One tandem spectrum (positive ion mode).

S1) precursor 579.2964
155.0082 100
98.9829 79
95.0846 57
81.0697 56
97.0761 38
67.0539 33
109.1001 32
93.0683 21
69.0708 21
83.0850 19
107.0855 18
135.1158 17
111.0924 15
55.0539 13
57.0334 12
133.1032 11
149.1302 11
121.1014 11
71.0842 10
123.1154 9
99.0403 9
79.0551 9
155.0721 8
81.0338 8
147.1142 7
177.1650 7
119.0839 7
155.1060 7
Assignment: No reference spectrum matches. No formula scored well. Fragments with one fitting formula: 135.1158 C10H15+, 121.1014 C9H13+, 111.0924 C6H11N2+, 107.0855 C8H11+, 97.0761 C5H9N2+, 95.0846 C7H11+, 83.0850 C6H11+, 81.0697 C6H9+, 81.0338 C5H5O+, 79.0551 C6H7+, 71.0842 C5H11+, 69.0708 C5H9+, 67.0539 C5H7+, 57.0334 C3H5O+, 55.0539 C4H7+. Observed at 2614 s.

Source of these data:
Organism: Sarcandra hainanensis
MS platform: 6520B Q-TOF LC/MS
Study design: UPLC-MS/MS profiling of a Sarcandra hainanensis plant extract to discover lindenane sesquiterpenoids. Runs differ only by the precursor m/z range acquired; there is no comparison between experimental groups.
Sample: material: plant extract
Study: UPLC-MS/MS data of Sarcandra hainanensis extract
